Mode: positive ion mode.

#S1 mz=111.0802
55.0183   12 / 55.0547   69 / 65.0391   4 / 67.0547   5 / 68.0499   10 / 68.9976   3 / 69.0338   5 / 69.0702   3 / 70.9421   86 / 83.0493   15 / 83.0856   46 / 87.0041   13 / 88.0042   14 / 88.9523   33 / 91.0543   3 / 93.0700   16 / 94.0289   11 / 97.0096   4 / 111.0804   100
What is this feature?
The ion is C7H11O+. Observed at 1.8 min.

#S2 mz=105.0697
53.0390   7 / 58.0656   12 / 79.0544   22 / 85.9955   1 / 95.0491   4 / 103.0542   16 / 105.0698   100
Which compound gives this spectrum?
The ion is C8H9+. Possibly formed in the source. Observed at 1.8 min.

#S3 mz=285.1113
161.0597   24 C10H9O2+ loss of C7H8O2 / 193.0642   6 C14H9O+ loss of C3H8O3 / 210.0679   6 / 221.0601   16 C15H9O2+ loss of C2H8O2 / 225.0908   52 C15H13O2+ loss of C2H4O2 / 226.0947   4 / 253.0856   100 C16H13O3+ loss of CH4O / 254.0904   9 / 267.1563   4 / 285.1116   66 C17H17O4+ precursor
Annotation?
Tentatively guaiacyl chalcone, COc1cc(C=CC(O)c2ccc(O)c(OC)c2)ccc1O or a related isomer (C17H18O5, [M+H-H2O]+). (p = 0.51). Observed at 1.9 min.
Structure candidates, most likely first: guaiacyl chalcone, COc1cc(C=CC(O)c2ccc(O)c(OC)c2)ccc1O as [M+H-H2O]+: 0.36 | COc1cc(C=C=Cc2ccc(O)c(OC)c2)ccc1O as [M+H]+: 0.04 | other: 0.60

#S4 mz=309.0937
147.0441   9 C9H7O2+ loss of C4H11NaO5 / 151.0381   4 C8H7O3+ loss of C5H11NaO4 / 181.0496   14 C9H9O4+ loss of C4H9NaO3 / 309.0943   100 C13H18NaO7+ precursor
Best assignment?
C13H18NaO7+; most likely C13H18O7 as [M+Na]+. No structure assigned. (p = 0.76). Observed at 1.9 min.
Structure candidates for C13H18O7 [M+Na]+, most likely first: Salicin, OCc1ccccc1OC1OC(CO)C(O)C(O)C1O: 0.41 | other: 0.59

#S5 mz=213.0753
53.0390   7 C4H5+ loss of C6H8O5 / 57.9056   5 / 57.9968   5 / 88.0757   34 / 95.0491   10 C6H7O+ loss of C4H6O4 / 107.0491   39 C7H7O+ loss of C3H6O4 / 109.9382   6 / 121.0498   6 C4H9O4+ loss of C6H4O / 135.0439   14 C8H7O2+ methylenedioxybenzyl or methoxybenzoyl / 140.0467   83 C7H8O3+• / 141.0010   8 / 153.0563   6 / 155.0702   100 C8H11O3+ (piece *c1cc(OC)c(O)c(OC)c1) / 163.0391   75 C9H7O3+ loss of CH6O2 / 167.0704   11 C9H11O3+ loss of CH2O2 / 195.0641   8 / 195.2121   7 / 213.0741   9 C10H13O5+ precursor
Annotation?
Likely Danielone, COc1cc(C(=O)CO)cc(OC)c1O (C10H12O5, [M+H]+). Likely class: Organooxygen compounds. (p = 0.74). Observed at 1.9 min.
Structure candidates for C10H12O5 [M+H]+, most likely first: Danielone, COc1cc(C(=O)CO)cc(OC)c1O: 0.74 | other: 0.26

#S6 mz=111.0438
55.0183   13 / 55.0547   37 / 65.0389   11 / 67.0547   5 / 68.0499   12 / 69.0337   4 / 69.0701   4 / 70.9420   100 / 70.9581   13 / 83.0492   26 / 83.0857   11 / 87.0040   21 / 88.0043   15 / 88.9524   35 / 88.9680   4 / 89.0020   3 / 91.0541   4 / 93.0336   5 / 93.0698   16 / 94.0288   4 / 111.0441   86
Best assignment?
The ion is C6H7O2+. Observed at 1.9 min.

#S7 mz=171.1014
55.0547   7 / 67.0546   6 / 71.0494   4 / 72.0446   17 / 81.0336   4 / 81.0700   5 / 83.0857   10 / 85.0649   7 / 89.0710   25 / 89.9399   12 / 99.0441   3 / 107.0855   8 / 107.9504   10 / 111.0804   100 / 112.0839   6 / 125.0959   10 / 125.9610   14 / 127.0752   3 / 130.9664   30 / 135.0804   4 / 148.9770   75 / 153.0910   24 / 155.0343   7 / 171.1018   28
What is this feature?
C9H15O3+; most likely C9H14O3 as [M+H]+. No structure assigned. Observed at 2.0 min.

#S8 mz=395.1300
90.8962   5 / 166.0492   5 / 179.1314   4 / 185.0416   6 C6H10NaO5+ / 232.0708   30 C11H13NaO4+• / 233.0782   11 C11H14NaO4+ loss of C6H10O5 / 364.1078   5 / 395.1308   100 C17H24NaO9+ precursor
Identity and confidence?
Likely Syringin, COc1cc(C=CCO)cc(OC)c1OC1OC(CO)C(O)C(O)C1O or a close isomer (C17H24O9, [M+Na]+). Likely class: Organooxygen compounds. (p = 0.89). Observed at 2.0 min.
Structure candidates for C17H24O9 [M+Na]+, most likely first: Syringin, COc1cc(C=CCO)cc(OC)c1OC1OC(CO)C(O)C(O)C1O: 0.89 | other: 0.11

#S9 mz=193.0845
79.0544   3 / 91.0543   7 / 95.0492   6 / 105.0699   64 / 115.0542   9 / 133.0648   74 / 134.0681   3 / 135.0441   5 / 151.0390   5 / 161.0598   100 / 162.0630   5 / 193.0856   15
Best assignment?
Neutral losses: CH4O to 161.0598, C2H4O2 to 133.0648. By mass alone: 115.0542 C9H7+, 105.0699 C8H9+, 95.0492 C6H7O+, 91.0543 C7H7+. Formula: undetermined. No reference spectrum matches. Observed at 2.0 min.

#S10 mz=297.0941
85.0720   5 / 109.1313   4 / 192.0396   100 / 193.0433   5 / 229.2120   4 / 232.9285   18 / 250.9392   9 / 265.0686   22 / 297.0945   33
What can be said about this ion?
Neutral losses: CH4O to 265.0686. Formula candidates: C12H18NaO7+ 0.20. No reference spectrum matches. Observed at 2.0 min.

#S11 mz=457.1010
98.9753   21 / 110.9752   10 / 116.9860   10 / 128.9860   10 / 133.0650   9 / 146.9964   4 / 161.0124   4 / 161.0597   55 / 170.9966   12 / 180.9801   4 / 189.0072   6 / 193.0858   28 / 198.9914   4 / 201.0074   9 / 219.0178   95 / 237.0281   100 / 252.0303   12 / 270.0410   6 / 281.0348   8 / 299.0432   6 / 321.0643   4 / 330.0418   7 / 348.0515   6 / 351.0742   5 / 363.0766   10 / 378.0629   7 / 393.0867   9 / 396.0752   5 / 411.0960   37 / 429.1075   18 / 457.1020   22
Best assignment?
Likely metal adduct ion. (p = 0.77). Observed at 2.1 min.

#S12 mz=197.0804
73.0286   30 C3H5O2+ loss of C7H8O2 / 125.0596   27 C7H9O2+ loss of C3H4O2 / 137.0597   6 C8H9O2+ loss of C2H4O2 / 151.0390   100 C8H7O3+ loss of C2H6O / 151.0745   4 C9H11O2+ loss of CH2O2 / 152.0423   4 / 179.0702   34 C10H11O3+ loss of H2O / 197.0806   13 C10H13O4+ precursor
What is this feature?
Tentatively beta-Hydroxypropiovanillone, COc1cc(C(=O)CCO)ccc1O (C10H12O4, [M+H]+). (p = 0.57). Observed at 2.1 min.
Structure candidates for C10H12O4 [M+H]+, most likely first: beta-Hydroxypropiovanillone, COc1cc(C(=O)CCO)ccc1O: 0.57 | 3-hydroxy-1-(3-hydroxy-4-methoxyphenyl)propan-1-one, COc1ccc(C(=O)CCO)cc1O: 0.03 | other: 0.40

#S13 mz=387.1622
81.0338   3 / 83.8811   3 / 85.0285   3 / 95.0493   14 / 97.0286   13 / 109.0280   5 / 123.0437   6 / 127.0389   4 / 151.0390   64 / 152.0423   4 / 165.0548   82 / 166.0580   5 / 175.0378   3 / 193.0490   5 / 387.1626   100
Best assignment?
By mass alone: 123.0437 C7H7O2+, 109.0280 C6H5O2+, 97.0286 C5H5O2+, 95.0493 C6H7O+. Formula: undetermined. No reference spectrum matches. Observed at 2.1 min.

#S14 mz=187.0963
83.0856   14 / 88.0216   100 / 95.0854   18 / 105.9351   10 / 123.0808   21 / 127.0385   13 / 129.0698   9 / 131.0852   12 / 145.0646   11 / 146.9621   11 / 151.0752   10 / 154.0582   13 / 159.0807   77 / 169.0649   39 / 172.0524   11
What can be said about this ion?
Best ion formula, uncertain: C9H15O4+. This spectrum alone may not be enough to confirm it. Observed at 2.1 min.

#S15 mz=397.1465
185.0422   5 C6H10NaO5+ / 219.0629   1 C10H12NaO4+ loss of C7H14O5 / 233.0771   1 / 234.0863   15 C11H15NaO4+• / 235.0940   14 C11H16NaO4+ loss of C6H10O5 / 236.0966   1 / 367.1364   1 C16H24NaO8+ loss of CH2O / 397.1467   100 C17H26NaO9+ precursor
Best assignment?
Tentatively Dihydrosyringin, COc1cc(CCCO)cc(OC)c1OC1OC(CO)C(O)C(O)C1O or a related isomer (C17H26O9, [M+Na]+). (p = 0.54). Observed at 2.2 min.
Structure candidates for C17H26O9 [M+Na]+, most likely first: Dihydrosyringin, COc1cc(CCCO)cc(OC)c1OC1OC(CO)C(O)C(O)C1O: 0.54 | other: 0.46

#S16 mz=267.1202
60.9882   3 / 105.0334   39 C7H5O+ loss of C5H15NaO4 / 109.0643   3 C7H9O+ loss of C5H11NaO4 / 191.0728   3 / 209.1161   4 / 231.1377   4 / 249.1097   4 C12H18NaO4+ loss of H2O / 267.1200   100 C12H20NaO5+ precursor
Best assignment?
Best ion formula, uncertain: C12H20NaO5+. Another ion of the same compound would help confirm this. (p = 0.81). Observed at 2.2 min.

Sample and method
Acquired on: Q Exactive
Preparation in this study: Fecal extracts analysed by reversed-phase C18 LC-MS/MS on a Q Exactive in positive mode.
Run type: medium control
Data set: ONR Primary - Rat - fecal
